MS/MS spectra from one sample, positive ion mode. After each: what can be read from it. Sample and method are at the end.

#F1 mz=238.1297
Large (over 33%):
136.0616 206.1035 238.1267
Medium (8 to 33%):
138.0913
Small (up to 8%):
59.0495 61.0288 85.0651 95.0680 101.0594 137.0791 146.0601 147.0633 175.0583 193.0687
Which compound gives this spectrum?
Losses from the precursor: CH4O to 206.1035. Candidate ion formulas, none certain: C10H16N5O2+ (69% of fragment height). Under C10H16N5O2+: fragments: 206.1035 C9H12N5O+, 138.0913 C8H12NO+, 136.0616 C5H6N5+, 85.0651 C5H9O+, 59.0495 C3H7O+. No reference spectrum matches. tR 0.5 min.

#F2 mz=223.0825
Large (over 33%):
72.0810 153.0407 [C5H5N4O2+] 206.1173 223.0825 [C9H11N4O3+ precursor]
Medium (8 to 33%):
107.0489 [C7H7O+] 123.0915 [C7H11N2+] 136.0755 [C8H10NO+]
Small (up to 8%):
92.9745 101.0596 103.8857 110.0350 136.0141 154.0247 [C5H4N3O3+] 160.1120
What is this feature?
Best ion formula, uncertain: C9H11N4O3+. (p = 0.68). tR 0.5 min.

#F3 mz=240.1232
Large (over 33%):
194.0810 [C10H12NO3+] 240.1230 [C12H18NO4+ precursor]
Medium (8 to 33%):
137.0455 138.0494 148.0754 [C9H10NO+] 150.0554 [C8H8NO2+] 151.9948 166.0862 [C9H12NO2+]
Best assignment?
Ion C12H18NO4+, likely [M+H]+ of C12H17NO4; structure open. (p = 0.81). tR 0.6 min.
Structure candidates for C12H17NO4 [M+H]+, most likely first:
  11% CCOC(=O)c1[nH]c(C)c(C(=O)OCC)c1C
  7% CCOC(=O)c1[nH]c(C)c(CCC(=O)O)c1C
  82% not listed

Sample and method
Source given for the study: environmental samples
Mass spectrometer: Q Exactive
Method: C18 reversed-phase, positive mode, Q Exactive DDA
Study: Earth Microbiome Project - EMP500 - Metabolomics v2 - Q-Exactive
